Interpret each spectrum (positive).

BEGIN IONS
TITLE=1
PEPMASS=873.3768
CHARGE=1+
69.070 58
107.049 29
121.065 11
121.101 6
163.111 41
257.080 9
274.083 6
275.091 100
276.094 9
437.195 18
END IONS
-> Low-mass fragments fit 163.111 C11H15O+, 121.101 C9H13+, 121.065 C8H9O+, 107.049 C7H7O+, 69.070 C5H9+. Retention time: 7.2 min.

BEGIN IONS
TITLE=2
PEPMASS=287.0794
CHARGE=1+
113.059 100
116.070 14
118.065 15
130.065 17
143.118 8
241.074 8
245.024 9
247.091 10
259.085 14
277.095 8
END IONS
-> Neutral losses: CO to 259.085. Low-mass fragments fit 143.118 C7H15N2O+, 130.065 C9H8N+, 118.065 C8H8N+, 116.070 C5H10NO2+, 113.059 C6H9O2+. Possible markers: 130.065 (indole methylene). Ranked ion formulas (unconfirmed): C12H16ClN2O4+ (score 0.09, explains 76%). Retention time: 1.9 min.

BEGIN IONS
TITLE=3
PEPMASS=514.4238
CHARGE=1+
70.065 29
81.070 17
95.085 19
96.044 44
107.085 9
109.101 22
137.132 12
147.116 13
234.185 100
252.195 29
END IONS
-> Ion formula probably C33H56NO3+. Retention time: 10.0 min.
Fragment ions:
  252.195 C15H26NO2+
  234.185 C15H24NO+
  147.116 C11H15+
  137.132 C10H17+
  109.101 C8H13+
  107.085 C8H11+
  96.044 C5H6NO+
  95.085 C7H11+
  81.070 C6H9+
  70.065 C4H8N+

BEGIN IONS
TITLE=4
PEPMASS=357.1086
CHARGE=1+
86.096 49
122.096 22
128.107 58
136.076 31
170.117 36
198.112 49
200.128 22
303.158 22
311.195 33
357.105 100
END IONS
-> Low-mass fragments fit 136.076 C8H10NO+, 128.107 C7H14NO+, 122.096 C8H12N+, 86.096 C5H12N+. Possible markers: 136.076 (tyrosine immonium), 86.096 (leucine or isoleucine immonium). Retention time: 3.7 min.

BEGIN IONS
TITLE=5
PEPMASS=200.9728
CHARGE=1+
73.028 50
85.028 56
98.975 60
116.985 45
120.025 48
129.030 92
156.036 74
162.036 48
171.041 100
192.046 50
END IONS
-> Not annotated. Retention time: 0.2 min.

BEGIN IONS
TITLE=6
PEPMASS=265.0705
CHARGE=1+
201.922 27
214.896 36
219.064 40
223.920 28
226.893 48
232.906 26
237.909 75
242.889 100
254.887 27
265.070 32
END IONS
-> Ion formula probably C13H13O6+. This spectrum alone may not be enough to confirm it. Some main peaks are unassigned, so the spectrum may be mixed. Retention time: 0.2 min.

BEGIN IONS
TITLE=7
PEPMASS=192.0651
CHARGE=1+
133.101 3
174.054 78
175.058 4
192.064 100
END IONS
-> Composition C10H10NO3+; not identified further. A better scan would help confirm this. Retention time: 4.4 min.
Fragment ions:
  192.064 precursor
  174.054 C10H8NO2+

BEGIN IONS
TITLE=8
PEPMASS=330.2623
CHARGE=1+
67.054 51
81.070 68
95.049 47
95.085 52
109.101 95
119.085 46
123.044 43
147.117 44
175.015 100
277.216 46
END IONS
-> C18H36NO4+; most likely C18H32O4 as [M+NH4]+. No structure assigned. Retention time: 5.7 min.
Fragment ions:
  277.216 C18H29O2+
  147.117 C11H15+
  123.044 C7H7O2+
  119.085 C9H11+
  109.101 C8H13+
  95.085 C7H11+
  95.049 C6H7O+
  81.070 C6H9+
  67.054 C5H7+

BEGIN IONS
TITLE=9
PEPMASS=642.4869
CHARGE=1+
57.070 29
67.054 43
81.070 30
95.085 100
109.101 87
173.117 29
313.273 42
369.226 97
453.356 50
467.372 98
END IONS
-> Low-mass fragments fit 173.117 C9H17O3+, 109.101 C8H13+, 95.085 C7H11+, 81.070 C6H9+, 67.054 C5H7+, 57.070 C4H9+. Retention time: 9.8 min.

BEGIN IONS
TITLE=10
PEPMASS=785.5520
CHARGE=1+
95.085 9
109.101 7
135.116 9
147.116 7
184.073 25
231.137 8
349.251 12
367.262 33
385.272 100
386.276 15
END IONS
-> Low-mass fragments fit 147.116 C11H15+, 135.116 C10H15+, 109.101 C8H13+, 95.085 C7H11+. Retention time: 9.2 min.

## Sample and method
Instrument: Q Exactive
Sample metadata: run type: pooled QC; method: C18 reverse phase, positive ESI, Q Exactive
Dataset: Chemical and Genetic Fungal Diversity
Repository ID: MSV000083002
